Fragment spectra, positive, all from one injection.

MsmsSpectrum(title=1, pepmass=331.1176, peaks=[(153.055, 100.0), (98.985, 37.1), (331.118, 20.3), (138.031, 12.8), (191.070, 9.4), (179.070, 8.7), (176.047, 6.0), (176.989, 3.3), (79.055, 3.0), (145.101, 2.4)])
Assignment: Fragment formulas: 191.070 C11H11O3+, 179.070 C10H11O3+, 153.055 C8H9O3+. Likely formula C18H18O6 ([M+H]+, ion C18H19O6+). Class: Isoflavonoids. CE 27.5.

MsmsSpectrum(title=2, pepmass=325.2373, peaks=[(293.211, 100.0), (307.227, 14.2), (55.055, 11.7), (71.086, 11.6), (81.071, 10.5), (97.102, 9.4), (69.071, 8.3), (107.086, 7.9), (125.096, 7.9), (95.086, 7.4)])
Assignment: Losses from the precursor: H2O to 307.227, CH4O to 293.211. Main product ions: 307.227 C19H31O3+, 293.211 C18H29O3+, 55.055 C4H7+. A weak lead: FA 18:3;O2 methyl ester, C19H32O4, [M+H]+. CE 27.5.

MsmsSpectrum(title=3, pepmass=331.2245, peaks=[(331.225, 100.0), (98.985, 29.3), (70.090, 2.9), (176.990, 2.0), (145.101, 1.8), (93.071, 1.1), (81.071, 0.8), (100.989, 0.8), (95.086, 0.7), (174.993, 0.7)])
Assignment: Ranked ion formulas (unconfirmed): C19H32NaO3+ 0.41. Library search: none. CE 27.5.

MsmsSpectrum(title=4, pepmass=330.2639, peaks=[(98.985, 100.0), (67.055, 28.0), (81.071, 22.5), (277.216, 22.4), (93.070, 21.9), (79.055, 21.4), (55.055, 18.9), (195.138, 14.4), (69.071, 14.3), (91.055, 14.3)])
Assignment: Tentative composition C18H36NO4+. This spectrum alone may not be enough to confirm it. CE 27.5.

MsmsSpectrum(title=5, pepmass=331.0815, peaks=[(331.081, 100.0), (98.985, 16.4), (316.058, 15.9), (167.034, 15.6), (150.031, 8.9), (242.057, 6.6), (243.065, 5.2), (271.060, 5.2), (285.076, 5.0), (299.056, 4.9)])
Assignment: Losses from the precursor: CH4O to 299.056, CH2O2 to 285.076. Assigned ions: 299.056 C16H11O6+, 285.076 C16H13O5+, 243.065 C14H11O4+, 167.034 C8H7O4+. The ion is C17H15O7+. Class: Isoflavonoids. CE 27.5.

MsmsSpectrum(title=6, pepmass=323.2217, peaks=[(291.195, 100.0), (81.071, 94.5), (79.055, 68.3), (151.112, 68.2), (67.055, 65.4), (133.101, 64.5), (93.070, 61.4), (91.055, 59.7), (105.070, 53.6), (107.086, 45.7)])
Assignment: Losses from the precursor: CH4O to 291.195. Assigned ions: 151.112 C10H15O+, 81.071 C6H9+, 79.055 C6H7+, 67.055 C5H7+. The ion is C19H31O4+. CE 27.5.

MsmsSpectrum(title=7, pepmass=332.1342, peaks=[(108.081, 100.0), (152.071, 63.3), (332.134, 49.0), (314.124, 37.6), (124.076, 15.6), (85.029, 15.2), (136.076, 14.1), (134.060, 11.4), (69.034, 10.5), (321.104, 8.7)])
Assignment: Losses from the precursor: H2O to 314.124, C6H12O6 to 152.071. Fragment formulas: 314.124 C14H20NO7+, 152.071 C8H10NO2+, 136.076 C8H10NO+, 124.076 C7H10NO+, 108.081 C7H10N+, 85.029 C4H5O2+. [M+H]+ of C14H21NO8; a weak lead is Pyridoxine + O-Hex, Cc1ncc(COC2OC(CO)C(O)C(O)C2O)c(CO)c1O or something close to it. Class: Pyridines and derivatives. CE 27.5.
Possible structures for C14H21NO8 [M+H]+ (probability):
- 24% Pyridoxine + O-Hex, Cc1ncc(COC2OC(CO)C(O)C(O)C2O)c(CO)c1O
- 6% Cc1ncc(COCC2OC(O)C(O)C(O)C2O)c(CO)c1O
- 4% Cc1ncc(COC2(CO)OC(CO)C(O)C2O)c(CO)c1O
- 66% not listed

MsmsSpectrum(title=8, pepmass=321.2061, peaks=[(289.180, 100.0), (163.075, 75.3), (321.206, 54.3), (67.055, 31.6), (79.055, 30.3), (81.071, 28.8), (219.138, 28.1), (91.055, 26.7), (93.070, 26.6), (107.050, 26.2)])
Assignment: Losses from the precursor: CH4O to 289.180. Main product ions: 289.180 C18H25O3+, 163.075 C10H11O2+. A weak lead: FA 18:5;O2 methyl ester, C19H28O4, [M+H]+. CE 27.5.

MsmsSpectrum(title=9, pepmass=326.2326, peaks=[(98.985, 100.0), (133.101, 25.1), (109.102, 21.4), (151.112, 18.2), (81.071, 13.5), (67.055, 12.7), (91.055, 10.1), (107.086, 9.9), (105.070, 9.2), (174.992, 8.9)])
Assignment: Fragment formulas: 151.112 C10H15O+, 133.101 C10H13+, 109.102 C8H13+. Likely formula C18H28O4 ([M+NH4]+, ion C18H32NO4+). CE 27.5.

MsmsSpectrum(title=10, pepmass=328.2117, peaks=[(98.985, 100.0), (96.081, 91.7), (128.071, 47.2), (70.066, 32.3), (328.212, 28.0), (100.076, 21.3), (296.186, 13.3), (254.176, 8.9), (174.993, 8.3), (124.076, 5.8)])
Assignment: Losses from the precursor: CH4O to 296.186. Tentative composition C17H30NO5+. This spectrum alone may not be enough to confirm it. CE 27.5.

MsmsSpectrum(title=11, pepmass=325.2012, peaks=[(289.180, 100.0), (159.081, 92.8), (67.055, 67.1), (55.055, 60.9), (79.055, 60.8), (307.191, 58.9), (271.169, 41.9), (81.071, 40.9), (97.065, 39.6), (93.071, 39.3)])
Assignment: Losses from the precursor: H2O to 307.191, 2 H2O to 289.180, 3 H2O to 271.169. Low-mass fragments fit 97.065 C6H9O+, 93.071 C7H9+. Formula: undetermined. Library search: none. CE 27.5.

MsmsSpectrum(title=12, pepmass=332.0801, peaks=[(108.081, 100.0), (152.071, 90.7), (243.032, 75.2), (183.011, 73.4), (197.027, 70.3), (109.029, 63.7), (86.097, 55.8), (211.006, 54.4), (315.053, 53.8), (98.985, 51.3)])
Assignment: Losses from the precursor: NH3 to 315.053. Ranked ion formulas (unconfirmed): C13H18NO7S+ 0.62. If C13H18NO7S+: assigned ions: 243.032 C10H11O5S+, 152.071 C8H10NO2+, 108.081 C7H10N+. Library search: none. CE 27.5.

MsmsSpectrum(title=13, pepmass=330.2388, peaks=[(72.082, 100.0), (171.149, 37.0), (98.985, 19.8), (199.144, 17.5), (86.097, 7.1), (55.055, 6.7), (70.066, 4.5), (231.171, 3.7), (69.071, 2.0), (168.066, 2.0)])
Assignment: Likely formula C16H31N3O4 ([M+H]+, ion C16H32N3O4+). CE 27.5.
Possible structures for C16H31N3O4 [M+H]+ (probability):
- 29% Val-Val-Leu, CC(C)CC(NC(=O)C(NC(=O)C(N)C(C)C)C(C)C)C(=O)O
- 18% Val-Val-Ile, CCC(C)C(NC(=O)C(NC(=O)C(N)C(C)C)C(C)C)C(=O)O
- 53% not listed

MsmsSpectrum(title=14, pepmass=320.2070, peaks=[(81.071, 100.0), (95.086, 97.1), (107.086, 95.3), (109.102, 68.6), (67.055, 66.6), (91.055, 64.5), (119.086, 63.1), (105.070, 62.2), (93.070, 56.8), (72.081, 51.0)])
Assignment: Tentative composition C15H30NO6+. This spectrum alone may not be enough to confirm it. CE 27.5.

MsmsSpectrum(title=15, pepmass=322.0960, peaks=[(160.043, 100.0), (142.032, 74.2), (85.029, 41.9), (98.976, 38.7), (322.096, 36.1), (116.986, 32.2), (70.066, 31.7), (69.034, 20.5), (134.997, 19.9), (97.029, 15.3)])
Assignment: Losses from the precursor: C6H10O5 to 160.043, C6H12O6 to 142.032. Fragment formulas: 160.043 C6H10NO2S+, 142.032 C6H8NOS+, 85.029 C4H5O2+. Likely formula C12H19NO7S ([M+H]+, ion C12H20NO7S+). CE 27.5.

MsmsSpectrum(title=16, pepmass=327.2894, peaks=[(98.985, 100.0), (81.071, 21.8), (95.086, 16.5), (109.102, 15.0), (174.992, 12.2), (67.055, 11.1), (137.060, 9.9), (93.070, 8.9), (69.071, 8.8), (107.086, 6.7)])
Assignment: Fragment formulas: 109.102 C8H13+, 95.086 C7H11+, 81.071 C6H9+, 67.055 C5H7+. Likely formula C20H38O3 ([M+H]+, ion C20H39O3+). Much of the strong signal is not assigned to this ion. CE 27.5.

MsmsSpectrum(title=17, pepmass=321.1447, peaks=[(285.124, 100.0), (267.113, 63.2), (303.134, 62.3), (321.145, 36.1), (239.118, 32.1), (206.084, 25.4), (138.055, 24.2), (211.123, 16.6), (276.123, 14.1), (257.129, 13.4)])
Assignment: Losses from the precursor: H2O to 303.134, 2 H2O to 285.124, CH3NO to 276.123, 3 H2O to 267.113. Fragment formulas: 303.134 C16H19N2O4+, 285.124 C16H17N2O3+, 267.113 C16H15N2O2+. [M+H]+ of C16H20N2O5; a weak lead is Cc1ncc(CO)c(Cc2nc(C)c(O)c(CO)c2CO)c1O or something close to it. Class: Pyridines and derivatives. CE 27.5.
Possible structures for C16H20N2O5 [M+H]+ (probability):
- 32% Cc1ncc(CO)c(Cc2nc(C)c(O)c(CO)c2CO)c1O
- 5% Cc1ncc(CO)c(CO)c1Oc1c(C)ncc(CO)c1CO
- 4% Cc1ncc(Cc2nc(C)c(O)c(CO)c2CO)c(CO)c1O
- 59% not listed

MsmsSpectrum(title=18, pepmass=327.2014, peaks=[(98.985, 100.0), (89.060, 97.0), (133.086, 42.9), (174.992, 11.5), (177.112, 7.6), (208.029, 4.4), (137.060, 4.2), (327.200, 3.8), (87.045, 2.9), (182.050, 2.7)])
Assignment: Fragment formulas: 177.112 C8H17O4+, 133.086 C6H13O3+, 89.060 C4H9O2+. The ion is C14H31O8+. Class: Organooxygen compounds. CE 27.5.

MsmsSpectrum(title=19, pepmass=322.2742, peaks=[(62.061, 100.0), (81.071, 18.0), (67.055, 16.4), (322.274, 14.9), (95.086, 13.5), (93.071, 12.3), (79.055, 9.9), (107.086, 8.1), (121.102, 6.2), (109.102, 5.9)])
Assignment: A weak lead: NAE 18:3, C20H35NO2, [M+H]+. CE 27.5.

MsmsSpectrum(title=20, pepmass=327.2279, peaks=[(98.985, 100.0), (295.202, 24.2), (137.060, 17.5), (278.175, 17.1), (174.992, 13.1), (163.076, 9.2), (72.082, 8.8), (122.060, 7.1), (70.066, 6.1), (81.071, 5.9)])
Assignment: Losses from the precursor: CH4O to 295.202. Low-mass fragments fit 122.060 C7H8NO+. Formula: undetermined. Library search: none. CE 27.5.

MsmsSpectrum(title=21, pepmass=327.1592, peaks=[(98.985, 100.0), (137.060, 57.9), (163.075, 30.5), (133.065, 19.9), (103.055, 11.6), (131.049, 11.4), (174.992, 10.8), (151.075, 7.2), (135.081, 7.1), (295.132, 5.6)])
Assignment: Peaks explained: 163.075 C10H11O2+, 137.060 C8H9O2+. The ion is C20H23O4+. CE 27.5.
Possible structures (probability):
- 30% Secoisolariciresinol, COc1cc(CC(CO)C(CO)Cc2ccc(O)c(OC)c2)ccc1O as [M+H-2H2O]+
- 5% CC=Cc1cc(OC)c2c(c1)C(C)C(c1ccc(O)c(OC)c1)O2 as [M+H]+
- 65% not listed

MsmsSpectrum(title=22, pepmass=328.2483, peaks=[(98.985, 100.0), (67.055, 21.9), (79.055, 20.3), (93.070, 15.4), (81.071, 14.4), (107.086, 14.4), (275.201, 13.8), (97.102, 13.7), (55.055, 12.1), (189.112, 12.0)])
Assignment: Likely formula C18H30O4 ([M+NH4]+, ion C18H34NO4+). CE 27.5.

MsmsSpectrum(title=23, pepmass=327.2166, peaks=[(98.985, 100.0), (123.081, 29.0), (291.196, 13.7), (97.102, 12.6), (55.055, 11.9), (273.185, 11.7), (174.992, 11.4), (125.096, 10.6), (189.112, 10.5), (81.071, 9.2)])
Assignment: Losses from the precursor: 2 H2O to 291.196, 3 H2O to 273.185. Fragment formulas: 291.196 C18H27O3+, 123.081 C8H11O+, 97.102 C7H13+. Likely formula C18H30O5 ([M+H]+, ion C18H31O5+). Much of the strong signal is not assigned to this ion. CE 27.5.

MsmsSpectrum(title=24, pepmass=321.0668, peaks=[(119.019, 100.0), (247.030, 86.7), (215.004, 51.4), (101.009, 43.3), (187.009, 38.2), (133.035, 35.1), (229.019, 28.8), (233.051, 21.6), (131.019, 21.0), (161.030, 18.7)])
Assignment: Formula: undetermined. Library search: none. CE 27.5.

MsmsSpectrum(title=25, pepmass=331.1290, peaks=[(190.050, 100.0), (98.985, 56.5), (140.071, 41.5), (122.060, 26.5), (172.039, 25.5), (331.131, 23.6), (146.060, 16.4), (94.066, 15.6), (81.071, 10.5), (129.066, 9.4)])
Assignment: Assigned ions: 190.050 C10H8NO3+, 140.071 C7H10NO2+. Tentative composition C17H19N2O5+. CE 27.5.

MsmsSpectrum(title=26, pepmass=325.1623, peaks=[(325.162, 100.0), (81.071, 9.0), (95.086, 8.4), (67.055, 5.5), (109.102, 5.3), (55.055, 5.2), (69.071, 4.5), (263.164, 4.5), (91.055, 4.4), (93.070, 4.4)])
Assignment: Tentative composition C15H26NaO6+. This spectrum alone may not be enough to confirm it. CE 27.5.

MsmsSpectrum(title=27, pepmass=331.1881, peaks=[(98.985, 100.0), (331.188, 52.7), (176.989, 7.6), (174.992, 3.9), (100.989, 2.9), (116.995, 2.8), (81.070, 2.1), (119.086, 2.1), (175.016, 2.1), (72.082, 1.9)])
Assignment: Tentative composition C18H28NaO4+. CE 27.5.

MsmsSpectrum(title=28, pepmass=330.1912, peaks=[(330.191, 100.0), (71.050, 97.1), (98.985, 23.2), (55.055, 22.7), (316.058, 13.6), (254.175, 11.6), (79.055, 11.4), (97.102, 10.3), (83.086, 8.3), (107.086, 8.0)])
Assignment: Fragments: 71.050 C4H7O+, 55.055 C4H7+. Tentative composition C16H28NO6+. CE 27.5.

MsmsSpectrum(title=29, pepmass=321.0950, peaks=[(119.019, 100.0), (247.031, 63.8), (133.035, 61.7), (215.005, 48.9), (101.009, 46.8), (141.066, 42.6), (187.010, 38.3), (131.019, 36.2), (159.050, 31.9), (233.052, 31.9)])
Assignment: Low-mass fragments fit 141.066 C6H9N2O2+. Formula: undetermined. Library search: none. CE 27.5.

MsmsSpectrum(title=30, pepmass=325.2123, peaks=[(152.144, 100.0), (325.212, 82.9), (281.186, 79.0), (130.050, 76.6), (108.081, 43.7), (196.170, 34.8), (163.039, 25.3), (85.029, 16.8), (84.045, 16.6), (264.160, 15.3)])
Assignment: Losses from the precursor: C5H7NO3 to 196.170. Low-mass fragments fit 152.144 C10H18N+, 130.050 C5H8NO3+, 108.081 C7H10N+, 85.029 C4H5O2+. Formula: undetermined. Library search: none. CE 27.5.

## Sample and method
Study organism: Pterocarpus macrocarpus
Instrument: Q Exactive
Dataset: Reference metabolome of Pterocarpus macrocarpus, several tissues, redundant spectra removed
